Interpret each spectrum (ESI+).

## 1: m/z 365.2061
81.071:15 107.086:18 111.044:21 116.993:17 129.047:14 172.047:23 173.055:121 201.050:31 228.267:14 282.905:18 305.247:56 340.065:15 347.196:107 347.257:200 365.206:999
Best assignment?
Neutral losses: H2O to 347.196. Small ions: 111.044 C6H7O2+, 107.086 C8H11+. tR 387 s.

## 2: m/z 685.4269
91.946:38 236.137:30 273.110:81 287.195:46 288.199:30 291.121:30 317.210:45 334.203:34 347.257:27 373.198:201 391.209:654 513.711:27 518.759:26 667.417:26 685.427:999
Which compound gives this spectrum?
No confident match or formula. tR 390 s.

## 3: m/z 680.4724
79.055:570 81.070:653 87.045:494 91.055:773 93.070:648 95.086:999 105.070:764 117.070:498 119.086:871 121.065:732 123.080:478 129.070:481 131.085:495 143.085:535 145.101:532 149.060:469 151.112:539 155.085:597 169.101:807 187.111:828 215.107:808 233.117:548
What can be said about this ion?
Ion formula probably C38H66NO9+. tR 390 s.
Peaks:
- 79.055 C6H7+
- 81.070 C6H9+
- 87.045 C4H7O2+
- 91.055 C7H7+
- 93.070 C7H9+
- 95.086 C7H11+
- 105.070 C8H9+
- 117.070 C9H9+
- 119.086 C9H11+
- 121.065 C8H9O+
- 123.080 C8H11O+
- 129.070 C10H9+
- 131.085 C10H11+
- 143.085 C11H11+
- 145.101 C11H13+
- 149.060 C9H9O2+
- 151.112 C10H15O+
- 155.085 C12H11+
- 169.101 C13H13+
- 187.111 C13H15O+
- 215.107 C14H15O2+
- 233.117 C14H17O3+

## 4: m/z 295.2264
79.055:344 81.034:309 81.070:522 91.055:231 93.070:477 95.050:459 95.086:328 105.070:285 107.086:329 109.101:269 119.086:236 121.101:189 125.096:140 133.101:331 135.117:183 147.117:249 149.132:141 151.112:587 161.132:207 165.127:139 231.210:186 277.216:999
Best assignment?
A weak lead: FA 18:3;O, C18H30O3, [M+H]+. tR 390 s.
Peaks:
- 79.055 C6H7+
- 81.034 C5H5O+
- 81.070 C6H9+
- 91.055 C7H7+
- 93.070 C7H9+
- 95.050 C6H7O+
- 95.086 C7H11+
- 105.070 C8H9+
- 107.086 C8H11+
- 109.101 C8H13+
- 119.086 C9H11+
- 121.101 C9H13+
- 125.096 C8H13O+
- 133.101 C10H13+
- 135.117 C10H15+
- 147.117 C11H15+
- 149.132 C11H17+
- 151.112 C10H15O+
- 161.132 C12H17+
- 165.127 C11H17O+
- 231.210 C17H27+ (CH2O2 + H2O lost)
- 277.216 C18H29O2+ (H2O lost)

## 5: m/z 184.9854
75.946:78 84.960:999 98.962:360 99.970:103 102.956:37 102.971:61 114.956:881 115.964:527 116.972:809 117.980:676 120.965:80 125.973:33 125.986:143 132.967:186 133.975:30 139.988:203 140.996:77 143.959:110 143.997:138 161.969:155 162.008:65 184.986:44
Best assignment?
Reads as inorganic or metal-containing ion. tR 400 s.

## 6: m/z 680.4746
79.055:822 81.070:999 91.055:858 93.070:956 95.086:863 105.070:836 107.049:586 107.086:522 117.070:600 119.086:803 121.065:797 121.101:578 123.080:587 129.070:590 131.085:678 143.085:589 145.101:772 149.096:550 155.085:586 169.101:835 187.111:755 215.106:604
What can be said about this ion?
Formula candidates: C38H66NO9+, score 0.20. Small ions: 169.101 C13H13+, 155.085 C12H11+, 149.096 C10H13O+, 145.101 C11H13+, 143.085 C11H11+, 131.085 C10H11+, 129.070 C10H9+, 123.080 C8H11O+, 121.101 C9H13+, 121.065 C8H9O+, 119.086 C9H11+, 117.070 C9H9+, 107.086 C8H11+, 107.049 C7H7O+, 105.070 C8H9+, 95.086 C7H11+, 93.070 C7H9+, 91.055 C7H7+, 81.070 C6H9+, 79.055 C6H7+. tR 402 s.

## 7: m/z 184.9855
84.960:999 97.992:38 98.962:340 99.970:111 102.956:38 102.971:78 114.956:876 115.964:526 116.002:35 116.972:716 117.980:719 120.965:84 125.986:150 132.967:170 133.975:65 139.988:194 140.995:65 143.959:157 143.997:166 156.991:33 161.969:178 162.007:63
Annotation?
Reads as inorganic or metal-containing ion. tR 408 s.

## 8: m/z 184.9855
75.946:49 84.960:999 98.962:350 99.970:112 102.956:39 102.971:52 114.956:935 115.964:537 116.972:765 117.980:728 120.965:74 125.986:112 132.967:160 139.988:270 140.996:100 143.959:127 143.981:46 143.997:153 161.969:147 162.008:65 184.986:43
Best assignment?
Reads as inorganic or metal-containing ion. tR 413 s.

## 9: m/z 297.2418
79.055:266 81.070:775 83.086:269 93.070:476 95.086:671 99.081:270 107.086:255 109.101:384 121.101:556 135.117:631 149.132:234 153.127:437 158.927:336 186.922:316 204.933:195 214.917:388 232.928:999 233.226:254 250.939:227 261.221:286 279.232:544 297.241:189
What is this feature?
Ion formula C18H33O3+; adduct and structure open. tR 418 s.
Peaks:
- 79.055 C6H7+
- 81.070 C6H9+
- 83.086 C6H11+
- 93.070 C7H9+
- 95.086 C7H11+
- 99.081 C6H11O+
- 107.086 C8H11+
- 109.101 C8H13+
- 121.101 C9H13+
- 135.117 C10H15+
- 149.132 C11H17+
- 153.127 C10H17O+
- 233.226 C17H29+ (CH2O2 + H2O lost)
- 261.221 C18H29O+ (2 H2O lost)
- 279.232 C18H31O2+ (H2O lost)
- 297.241 C18H33O3+ (precursor)

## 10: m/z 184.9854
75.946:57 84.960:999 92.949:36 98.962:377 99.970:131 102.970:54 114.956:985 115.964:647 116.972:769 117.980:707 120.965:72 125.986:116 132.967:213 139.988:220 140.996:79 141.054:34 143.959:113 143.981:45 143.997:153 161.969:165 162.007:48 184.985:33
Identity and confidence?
Reads as inorganic or metal-containing ion. tR 425 s.

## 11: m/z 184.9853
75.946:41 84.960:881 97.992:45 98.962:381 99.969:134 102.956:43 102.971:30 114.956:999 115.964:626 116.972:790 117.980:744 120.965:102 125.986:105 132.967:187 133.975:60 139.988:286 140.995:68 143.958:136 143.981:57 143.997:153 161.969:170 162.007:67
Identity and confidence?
Reads as inorganic or metal-containing ion. tR 431 s.

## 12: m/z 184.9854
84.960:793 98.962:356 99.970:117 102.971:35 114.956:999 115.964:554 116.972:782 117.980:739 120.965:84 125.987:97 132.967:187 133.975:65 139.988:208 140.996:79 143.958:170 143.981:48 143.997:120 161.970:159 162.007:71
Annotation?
Reads as inorganic or metal-containing ion. tR 440 s.

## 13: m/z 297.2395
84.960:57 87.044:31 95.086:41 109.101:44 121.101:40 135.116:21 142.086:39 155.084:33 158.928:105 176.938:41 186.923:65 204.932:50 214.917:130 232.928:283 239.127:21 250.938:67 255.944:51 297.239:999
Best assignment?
Reads as inorganic or metal-containing ion. tR 446 s.

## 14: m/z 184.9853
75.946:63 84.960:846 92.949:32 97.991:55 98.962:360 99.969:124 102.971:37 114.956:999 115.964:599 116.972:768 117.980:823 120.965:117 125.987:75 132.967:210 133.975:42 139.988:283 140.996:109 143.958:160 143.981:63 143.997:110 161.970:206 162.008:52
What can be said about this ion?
Reads as inorganic or metal-containing ion. tR 449 s.

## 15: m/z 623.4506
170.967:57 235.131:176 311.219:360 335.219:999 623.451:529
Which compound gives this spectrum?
Ion formula probably C36H63O8+. This ion alone may not settle the call. tR 452 s.

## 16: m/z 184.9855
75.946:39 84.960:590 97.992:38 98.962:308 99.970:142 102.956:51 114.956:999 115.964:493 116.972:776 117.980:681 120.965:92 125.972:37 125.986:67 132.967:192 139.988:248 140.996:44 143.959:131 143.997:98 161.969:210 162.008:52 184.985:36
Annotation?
Reads as inorganic or metal-containing ion. tR 456 s.

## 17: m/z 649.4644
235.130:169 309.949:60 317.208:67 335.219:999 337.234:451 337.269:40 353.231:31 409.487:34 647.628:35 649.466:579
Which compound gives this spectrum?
Ion formula probably C36H66NaO8+. tR 470 s.
Peaks:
- 235.130 C12H20NaO3+
- 317.208 C18H30NaO3+
- 335.219 C18H32NaO4+
- 649.466 C36H66NaO8+ (precursor)

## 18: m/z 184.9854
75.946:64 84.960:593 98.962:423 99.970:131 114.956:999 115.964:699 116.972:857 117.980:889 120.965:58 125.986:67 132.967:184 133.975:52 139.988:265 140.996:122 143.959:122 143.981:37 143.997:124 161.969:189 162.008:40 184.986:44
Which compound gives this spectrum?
Reads as inorganic or metal-containing ion. tR 472 s.

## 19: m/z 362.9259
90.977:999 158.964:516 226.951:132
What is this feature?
Likely salt cluster ion: C5H5O10Na6+. tR 491 s.

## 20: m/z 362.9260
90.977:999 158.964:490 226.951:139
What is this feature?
Likely salt cluster ion: C5H5O10Na6+. tR 502 s.

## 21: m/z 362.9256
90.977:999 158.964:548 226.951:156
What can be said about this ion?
Likely salt cluster ion: C5H5O10Na6+. tR 509 s.

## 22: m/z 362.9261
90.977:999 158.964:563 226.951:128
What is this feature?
Likely salt cluster ion: C5H5O10Na6+. tR 515 s.

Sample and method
Sample origin: Stachytarpheta cayennensis
Mass spectrometer: Q Exactive
Latitude and longitude as deposited: 21.64 N, 158.07 W
Method: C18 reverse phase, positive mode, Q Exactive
Material: plant
Extract: methanol-water (4:1)
Data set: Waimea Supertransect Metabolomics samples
